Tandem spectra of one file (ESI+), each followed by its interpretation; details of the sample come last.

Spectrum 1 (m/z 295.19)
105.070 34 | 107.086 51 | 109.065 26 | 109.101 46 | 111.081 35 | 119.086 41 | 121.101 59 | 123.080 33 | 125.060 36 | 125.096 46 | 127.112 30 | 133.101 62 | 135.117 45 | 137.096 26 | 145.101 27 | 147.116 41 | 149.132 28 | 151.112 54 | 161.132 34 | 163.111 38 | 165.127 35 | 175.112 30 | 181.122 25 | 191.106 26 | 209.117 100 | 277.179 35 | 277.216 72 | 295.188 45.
Fragments with one fitting formula: 165.127 C11H17O+, 161.132 C12H17+, 151.112 C10H15O+, 149.132 C11H17+, 147.116 C11H15+, 145.101 C11H13+, 137.096 C9H13O+, 135.117 C10H15+, 133.101 C10H13+, 127.112 C8H15O+, 125.096 C8H13O+, 125.060 C7H9O2+, 123.080 C8H11O+, 121.101 C9H13+, 119.086 C9H11+, 111.081 C7H11O+, 109.101 C8H13+, 109.065 C7H9O+, 107.086 C8H11+, 105.070 C8H9+. Retention 3.9 min.

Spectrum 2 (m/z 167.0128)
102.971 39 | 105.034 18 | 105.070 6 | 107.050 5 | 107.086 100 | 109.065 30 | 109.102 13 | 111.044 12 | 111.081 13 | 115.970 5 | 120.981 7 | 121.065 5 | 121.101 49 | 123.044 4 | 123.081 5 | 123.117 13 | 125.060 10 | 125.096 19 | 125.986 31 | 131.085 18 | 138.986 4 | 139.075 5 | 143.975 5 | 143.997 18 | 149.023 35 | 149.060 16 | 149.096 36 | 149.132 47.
No confident match or formula. Retention 3.9 min.

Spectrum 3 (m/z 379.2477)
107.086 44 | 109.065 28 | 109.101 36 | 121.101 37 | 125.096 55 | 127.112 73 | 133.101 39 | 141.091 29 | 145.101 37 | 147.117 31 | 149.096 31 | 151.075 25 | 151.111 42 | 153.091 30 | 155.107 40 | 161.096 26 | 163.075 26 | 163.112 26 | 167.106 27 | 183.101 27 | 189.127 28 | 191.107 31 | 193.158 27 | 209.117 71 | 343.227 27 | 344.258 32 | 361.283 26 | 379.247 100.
Fragments with one fitting formula: 163.112 C11H15O+, 155.107 C9H15O2+, 147.117 C11H15+, 145.101 C11H13+, 141.091 C8H13O2+, 133.101 C10H13+, 127.112 C8H15O+, 125.096 C8H13O+, 121.101 C9H13+, 109.101 C8H13+, 109.065 C7H9O+, 107.086 C8H11+. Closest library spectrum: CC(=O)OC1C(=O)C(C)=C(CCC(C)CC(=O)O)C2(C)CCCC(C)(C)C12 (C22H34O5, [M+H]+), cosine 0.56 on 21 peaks; too weak to name it. Retention 3.9 min.

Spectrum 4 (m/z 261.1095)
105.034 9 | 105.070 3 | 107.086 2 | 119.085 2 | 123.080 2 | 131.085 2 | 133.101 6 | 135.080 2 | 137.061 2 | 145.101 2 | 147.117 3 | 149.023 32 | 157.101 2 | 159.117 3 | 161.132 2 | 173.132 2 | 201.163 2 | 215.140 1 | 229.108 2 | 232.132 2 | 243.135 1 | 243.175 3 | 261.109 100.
Fragments with one fitting formula: 161.132 C12H17+, 159.117 C12H15+, 147.117 C11H15+, 145.101 C11H13+, 133.101 C10H13+, 131.085 C10H11+, 119.085 C9H11+, 107.086 C8H11+, 105.070 C8H9+. Retention 3.9 min.

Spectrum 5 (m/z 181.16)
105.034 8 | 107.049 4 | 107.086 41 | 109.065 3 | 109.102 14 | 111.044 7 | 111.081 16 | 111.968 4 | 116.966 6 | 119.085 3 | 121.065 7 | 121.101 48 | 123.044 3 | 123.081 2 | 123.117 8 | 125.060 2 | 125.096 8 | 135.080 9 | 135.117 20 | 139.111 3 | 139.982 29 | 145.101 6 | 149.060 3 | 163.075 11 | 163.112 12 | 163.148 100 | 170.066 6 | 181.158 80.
Fragments with one fitting formula: 163.148 C12H19+, 135.117 C10H15+, 125.096 C8H13O+, 123.117 C9H15+, 121.101 C9H13+, 111.081 C7H11O+, 109.102 C8H13+, 107.086 C8H11+. Retention 3.9 min.

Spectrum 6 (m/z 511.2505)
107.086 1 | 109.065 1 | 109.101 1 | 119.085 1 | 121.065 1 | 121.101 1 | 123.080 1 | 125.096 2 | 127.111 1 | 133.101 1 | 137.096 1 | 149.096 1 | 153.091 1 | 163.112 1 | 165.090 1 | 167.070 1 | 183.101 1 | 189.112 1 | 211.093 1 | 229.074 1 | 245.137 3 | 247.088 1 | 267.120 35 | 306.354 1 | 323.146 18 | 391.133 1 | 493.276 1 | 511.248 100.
Unknown. Retention 3.9 min.

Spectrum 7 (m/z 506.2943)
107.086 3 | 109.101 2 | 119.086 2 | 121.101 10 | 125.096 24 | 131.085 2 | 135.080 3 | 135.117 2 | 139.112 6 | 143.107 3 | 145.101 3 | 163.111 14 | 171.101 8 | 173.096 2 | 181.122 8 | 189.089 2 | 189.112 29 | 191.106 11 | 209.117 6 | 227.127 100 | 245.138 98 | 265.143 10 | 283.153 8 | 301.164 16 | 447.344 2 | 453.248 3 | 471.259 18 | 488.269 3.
Fragments with one fitting formula: 171.101 C9H15O3+, 139.112 C9H15O+, 125.096 C8H13O+, 121.101 C9H13+. Retention 3.9 min.

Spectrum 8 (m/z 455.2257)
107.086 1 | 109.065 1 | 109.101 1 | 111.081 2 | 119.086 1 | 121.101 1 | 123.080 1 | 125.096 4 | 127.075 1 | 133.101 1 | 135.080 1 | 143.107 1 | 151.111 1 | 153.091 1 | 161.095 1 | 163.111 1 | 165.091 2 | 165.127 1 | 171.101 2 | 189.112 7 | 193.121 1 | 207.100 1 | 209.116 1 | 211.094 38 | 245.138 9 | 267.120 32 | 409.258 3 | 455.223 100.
Fragments with one fitting formula: 125.096 C8H13O+. Retention 3.9 min.

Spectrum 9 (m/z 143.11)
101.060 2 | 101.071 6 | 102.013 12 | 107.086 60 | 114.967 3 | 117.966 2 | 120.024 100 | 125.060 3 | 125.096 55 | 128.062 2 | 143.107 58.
Not annotated. Retention 3.9 min.

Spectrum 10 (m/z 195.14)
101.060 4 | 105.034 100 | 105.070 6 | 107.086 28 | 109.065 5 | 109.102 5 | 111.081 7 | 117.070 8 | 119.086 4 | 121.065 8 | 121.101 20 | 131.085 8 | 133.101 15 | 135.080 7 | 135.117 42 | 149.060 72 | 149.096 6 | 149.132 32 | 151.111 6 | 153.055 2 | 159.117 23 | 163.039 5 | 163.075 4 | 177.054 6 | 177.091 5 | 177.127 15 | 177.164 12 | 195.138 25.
Fragments with one fitting formula: 121.101 C9H13+, 121.065 C8H9O+, 111.081 C7H11O+, 109.102 C8H13+, 107.086 C8H11+, 105.070 C8H9+. Retention 3.9 min.

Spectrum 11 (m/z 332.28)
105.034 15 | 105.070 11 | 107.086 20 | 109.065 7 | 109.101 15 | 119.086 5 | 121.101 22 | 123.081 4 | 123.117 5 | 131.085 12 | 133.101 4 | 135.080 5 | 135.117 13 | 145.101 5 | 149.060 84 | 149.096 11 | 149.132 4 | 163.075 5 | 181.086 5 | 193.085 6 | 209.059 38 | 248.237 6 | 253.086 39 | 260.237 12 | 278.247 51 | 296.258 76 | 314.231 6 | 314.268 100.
Fragments with one fitting formula: 131.085 C10H11+, 123.117 C9H15+, 121.101 C9H13+, 119.086 C9H11+, 109.101 C8H13+, 109.065 C7H9O+, 107.086 C8H11+, 105.070 C8H9+. Retention 3.9 min.

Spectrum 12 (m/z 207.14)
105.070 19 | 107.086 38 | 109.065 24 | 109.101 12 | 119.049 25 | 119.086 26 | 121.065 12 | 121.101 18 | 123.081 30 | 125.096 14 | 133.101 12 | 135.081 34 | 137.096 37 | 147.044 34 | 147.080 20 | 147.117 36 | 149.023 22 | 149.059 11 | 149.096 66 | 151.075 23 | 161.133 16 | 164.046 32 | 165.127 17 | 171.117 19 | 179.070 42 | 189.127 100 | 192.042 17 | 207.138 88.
Fragments with one fitting formula: 161.133 C12H17+, 135.081 C9H11O+, 123.081 C8H11O+, 121.101 C9H13+, 119.086 C9H11+, 109.101 C8H13+, 109.065 C7H9O+, 107.086 C8H11+, 105.070 C8H9+. Retention 3.9 min.

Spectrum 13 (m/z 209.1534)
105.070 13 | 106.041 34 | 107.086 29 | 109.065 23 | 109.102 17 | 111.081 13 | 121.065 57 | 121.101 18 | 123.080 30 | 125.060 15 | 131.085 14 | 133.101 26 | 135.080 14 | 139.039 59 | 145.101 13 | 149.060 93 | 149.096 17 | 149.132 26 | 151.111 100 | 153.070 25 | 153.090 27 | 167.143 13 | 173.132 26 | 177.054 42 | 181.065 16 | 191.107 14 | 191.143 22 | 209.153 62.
Fragments with one fitting formula: 167.143 C11H19O+, 151.111 C10H15O+, 149.132 C11H17+, 149.096 C10H13O+, 135.080 C9H11O+, 133.101 C10H13+, 125.060 C7H9O2+, 123.080 C8H11O+, 121.101 C9H13+, 121.065 C8H9O+, 111.081 C7H11O+, 109.102 C8H13+, 109.065 C7H9O+, 107.086 C8H11+, 105.070 C8H9+. Retention 3.9 min.

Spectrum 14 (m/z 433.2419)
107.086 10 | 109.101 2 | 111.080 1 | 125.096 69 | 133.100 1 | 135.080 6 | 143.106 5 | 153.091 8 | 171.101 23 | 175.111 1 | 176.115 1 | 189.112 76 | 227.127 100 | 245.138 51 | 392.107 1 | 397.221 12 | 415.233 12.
Reads as magnesium adduct ion (MgC18H39N3O5S+). Retention 3.9 min.

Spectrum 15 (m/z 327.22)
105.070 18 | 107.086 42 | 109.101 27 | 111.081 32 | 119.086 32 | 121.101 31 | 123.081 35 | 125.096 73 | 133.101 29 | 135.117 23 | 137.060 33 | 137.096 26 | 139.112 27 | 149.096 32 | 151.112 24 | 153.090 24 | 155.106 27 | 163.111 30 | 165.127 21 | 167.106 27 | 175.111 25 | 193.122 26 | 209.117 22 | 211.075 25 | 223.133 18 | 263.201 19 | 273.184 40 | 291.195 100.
Fragments with one fitting formula: 165.127 C11H17O+, 151.112 C10H15O+, 149.096 C10H13O+, 139.112 C9H15O+, 137.096 C9H13O+, 135.117 C10H15+, 133.101 C10H13+, 125.096 C8H13O+, 123.081 C8H11O+, 121.101 C9H13+, 119.086 C9H11+, 111.081 C7H11O+, 109.101 C8H13+, 107.086 C8H11+, 105.070 C8H9+. Retention 3.9 min.

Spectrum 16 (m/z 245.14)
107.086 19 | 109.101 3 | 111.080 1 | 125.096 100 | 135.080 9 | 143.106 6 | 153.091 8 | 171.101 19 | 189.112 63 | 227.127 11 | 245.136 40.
Fragments with one fitting formula: 125.096 C8H13O+, 107.086 C8H11+. Retention 3.9 min.

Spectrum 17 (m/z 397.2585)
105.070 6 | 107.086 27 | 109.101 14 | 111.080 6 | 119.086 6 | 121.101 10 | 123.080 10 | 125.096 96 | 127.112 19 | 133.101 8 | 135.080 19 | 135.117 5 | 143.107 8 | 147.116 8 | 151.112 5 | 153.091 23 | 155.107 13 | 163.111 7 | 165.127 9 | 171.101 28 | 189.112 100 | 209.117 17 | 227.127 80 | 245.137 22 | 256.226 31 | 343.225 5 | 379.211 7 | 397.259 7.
Fragments with one fitting formula: 171.101 C9H15O3+, 155.107 C9H15O2+, 151.112 C10H15O+, 147.116 C11H15+, 143.107 C8H15O2+, 135.117 C10H15+, 135.080 C9H11O+, 133.101 C10H13+, 127.112 C8H15O+, 125.096 C8H13O+, 123.080 C8H11O+, 121.101 C9H13+, 119.086 C9H11+, 111.080 C7H11O+, 109.101 C8H13+, 107.086 C8H11+, 105.070 C8H9+. Retention 3.9 min.

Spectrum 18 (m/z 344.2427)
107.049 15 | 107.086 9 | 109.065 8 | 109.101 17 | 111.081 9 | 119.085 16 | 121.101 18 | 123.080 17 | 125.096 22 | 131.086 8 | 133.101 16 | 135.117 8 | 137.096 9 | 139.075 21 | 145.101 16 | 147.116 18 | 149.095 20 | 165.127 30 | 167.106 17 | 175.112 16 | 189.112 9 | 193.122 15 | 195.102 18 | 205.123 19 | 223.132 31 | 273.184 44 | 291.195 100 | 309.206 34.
Fragments with one fitting formula: 165.127 C11H17O+, 135.117 C10H15+, 133.101 C10H13+, 131.086 C10H11+, 125.096 C8H13O+, 123.080 C8H11O+, 121.101 C9H13+, 119.085 C9H11+, 111.081 C7H11O+, 109.101 C8H13+, 109.065 C7H9O+, 107.086 C8H11+, 107.049 C7H7O+. Retention 3.9 min.

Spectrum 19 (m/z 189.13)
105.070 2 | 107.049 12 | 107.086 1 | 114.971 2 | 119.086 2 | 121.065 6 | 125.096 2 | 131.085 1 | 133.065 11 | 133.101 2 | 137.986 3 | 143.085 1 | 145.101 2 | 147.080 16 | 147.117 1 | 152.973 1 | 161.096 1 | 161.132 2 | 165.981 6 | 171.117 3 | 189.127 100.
No confident match or formula. Retention 3.9 min.

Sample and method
The study covers: Homo sapiens, Felis catus
MS platform: qExactive
Preparation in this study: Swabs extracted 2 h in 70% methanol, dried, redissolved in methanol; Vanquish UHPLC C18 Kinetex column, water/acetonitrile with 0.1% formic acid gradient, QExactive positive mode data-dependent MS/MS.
Extract: 70% methanol swab extract
Method: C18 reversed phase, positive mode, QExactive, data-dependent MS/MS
Title: Fermentation Festival Samples GNPS
Tags: Fermentation
